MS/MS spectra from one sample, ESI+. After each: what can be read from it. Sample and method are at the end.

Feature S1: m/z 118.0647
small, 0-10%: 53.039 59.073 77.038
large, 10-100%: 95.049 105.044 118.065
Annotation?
Peaks explained: 77.038 C6H5+, 53.039 C4H5+. Ion formula probably C8H8N+. RT = 21.4 min

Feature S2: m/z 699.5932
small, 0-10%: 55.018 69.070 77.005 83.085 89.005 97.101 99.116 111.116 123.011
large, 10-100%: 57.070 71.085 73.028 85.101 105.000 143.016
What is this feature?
Fragment formulas: 105.000 C3H5O2S+, 85.101 C6H13+, 71.085 C5H11+, 57.070 C4H9+. Ion formula probably C42H83O5S+. RT = 21.5 min

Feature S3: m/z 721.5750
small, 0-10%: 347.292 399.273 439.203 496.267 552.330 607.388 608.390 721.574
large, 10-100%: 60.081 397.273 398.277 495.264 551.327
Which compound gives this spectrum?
Ion formula probably C42H82NaO5S+. This ion alone may not settle the call. Much of the strong signal is not assigned to this ion. RT = 21.5 min

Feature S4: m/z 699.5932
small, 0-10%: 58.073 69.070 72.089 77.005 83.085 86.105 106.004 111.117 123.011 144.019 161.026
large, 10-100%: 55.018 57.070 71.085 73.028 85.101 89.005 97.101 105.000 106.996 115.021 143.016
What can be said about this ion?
Ion formula probably C42H83O5S+. A better scan would help confirm this. RT = 21.4 min.
Structure candidates for C42H82O5S [M+H]+, most likely first: octadecyl 3-(3-octadecoxy-3-oxopropyl)sulfinylpropanoate, CCCCCCCCCCCCCCCCCCOC(=O)CCS(=O)CCC(=O)OCCCCCCCCCCCCCCCCCC, p=0.17; other, p=0.83

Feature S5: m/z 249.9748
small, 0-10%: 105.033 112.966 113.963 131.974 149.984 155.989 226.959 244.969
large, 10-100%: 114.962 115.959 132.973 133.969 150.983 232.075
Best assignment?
Reads as inorganic or metal-containing ion. RT = 21.4 min

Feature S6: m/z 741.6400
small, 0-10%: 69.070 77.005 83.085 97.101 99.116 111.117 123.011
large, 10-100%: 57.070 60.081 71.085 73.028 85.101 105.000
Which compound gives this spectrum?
Low-mass fragments fit 99.116 C7H15+, 97.101 C7H13+, 85.101 C6H13+, 83.085 C6H11+, 73.028 C3H5O2+, 71.085 C5H11+, 60.081 C3H10N+, 57.070 C4H9+. RT = 21.4 min

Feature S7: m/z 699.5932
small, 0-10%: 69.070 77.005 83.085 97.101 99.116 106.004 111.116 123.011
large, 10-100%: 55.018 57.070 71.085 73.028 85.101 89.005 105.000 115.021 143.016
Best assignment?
Ion formula probably C42H83O5S+. A better scan would help confirm this. RT = 21.5 min.
Structure candidates for C42H82O5S [M+H]+, most likely first: octadecyl 3-(3-octadecoxy-3-oxopropyl)sulfinylpropanoate, CCCCCCCCCCCCCCCCCCOC(=O)CCS(=O)CCC(=O)OCCCCCCCCCCCCCCCCCC, p=0.17; other, p=0.83

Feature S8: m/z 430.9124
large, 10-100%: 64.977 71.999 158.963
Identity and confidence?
Reads as inorganic or metal-containing ion. RT = 21.5 min

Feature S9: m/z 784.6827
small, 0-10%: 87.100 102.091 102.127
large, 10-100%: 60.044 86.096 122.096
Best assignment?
Low-mass fragments fit 122.096 C8H12N+, 102.127 C6H16N+, 86.096 C5H12N+, 60.044 C2H6NO+. Commonly read as 86.096 (leucine or isoleucine immonium), though other structures fit. RT = 21.5 min

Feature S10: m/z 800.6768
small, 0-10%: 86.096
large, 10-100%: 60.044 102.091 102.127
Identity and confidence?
Low-mass fragments fit 102.127 C6H16N+, 102.091 C5H12NO+, 86.096 C5H12N+, 60.044 C2H6NO+. RT = 21.4 min

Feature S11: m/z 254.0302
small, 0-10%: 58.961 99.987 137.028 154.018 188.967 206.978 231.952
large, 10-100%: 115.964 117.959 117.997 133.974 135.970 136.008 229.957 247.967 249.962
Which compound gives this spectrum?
Reads as inorganic or metal-containing ion. RT = 21.5 min

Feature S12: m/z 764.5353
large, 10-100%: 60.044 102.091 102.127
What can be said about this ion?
Low-mass fragments fit 102.127 C6H16N+, 102.091 C5H12NO+, 60.044 C2H6NO+. RT = 21.4 min

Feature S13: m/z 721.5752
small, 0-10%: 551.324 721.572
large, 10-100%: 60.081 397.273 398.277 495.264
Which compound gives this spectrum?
Ion formula probably C42H82NaO5S+. This ion alone may not settle the call. RT = 21.5 min

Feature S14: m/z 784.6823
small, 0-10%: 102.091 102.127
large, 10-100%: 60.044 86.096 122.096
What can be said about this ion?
Low-mass fragments fit 122.096 C8H12N+, 102.127 C6H16N+, 86.096 C5H12N+, 60.044 C2H6NO+. Commonly read as 86.096 (leucine or isoleucine immonium), though other structures fit. RT = 21.4 min

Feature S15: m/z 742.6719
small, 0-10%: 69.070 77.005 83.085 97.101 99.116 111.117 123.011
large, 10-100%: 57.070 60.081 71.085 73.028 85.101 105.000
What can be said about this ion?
Low-mass fragments fit 97.101 C7H13+, 85.101 C6H13+, 83.085 C6H11+, 73.028 C3H5O2+, 71.085 C5H11+, 69.070 C5H9+, 60.081 C3H10N+, 57.070 C4H9+. RT = 21.4 min

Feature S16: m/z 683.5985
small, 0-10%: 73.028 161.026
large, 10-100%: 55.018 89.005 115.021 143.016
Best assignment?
Ranked ion formulas (unconfirmed): C42H83O4S+, score 0.11. Low-mass fragments fit 73.028 C3H5O2+, 55.018 C3H3O+. RT = 21.4 min

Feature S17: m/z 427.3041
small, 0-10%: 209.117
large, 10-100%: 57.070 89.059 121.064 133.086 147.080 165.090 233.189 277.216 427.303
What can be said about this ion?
Fragment formulas: 233.189 C16H25O+, 165.090 C10H13O2+, 121.064 C8H9O+, 57.070 C4H9+. [M+H]+ of C24H42O6; a weak lead is CC(C)(C)CC(C)(C)c1ccc(OCCOCCOCCOCCOCCO)cc1 or something close to it. Likely class: Benzene and substituted derivatives. RT = 21.4 min.
Structure candidates for C24H42O6 [M+H]+, most likely first: CC(C)(C)CC(C)(C)c1ccc(OCCOCCOCCOCCOCCO)cc1, p=0.40; other, p=0.60

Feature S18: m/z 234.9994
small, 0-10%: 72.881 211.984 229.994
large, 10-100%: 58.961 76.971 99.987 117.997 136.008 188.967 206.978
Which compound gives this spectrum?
Reads as inorganic or metal-containing ion. RT = 21.4 min

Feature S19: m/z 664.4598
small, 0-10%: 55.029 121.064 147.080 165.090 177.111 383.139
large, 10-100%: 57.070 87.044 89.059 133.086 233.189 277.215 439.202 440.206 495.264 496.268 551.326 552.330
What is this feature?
Assigned ions: 133.086 C6H13O3+, 89.059 C4H9O2+, 57.070 C4H9+. Ion formula probably C34H66NO11+. RT = 21.5 min

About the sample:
Source: Staphylococcus aureus
Instrument: Q Exactive Plus
Material: purified lipoprotein Lpl1 tryptic digest
Strain: SA113
Extract: trypsin digest in MeOH/H2O 1:1
Project: Staphylococcus aureus lipopeptides
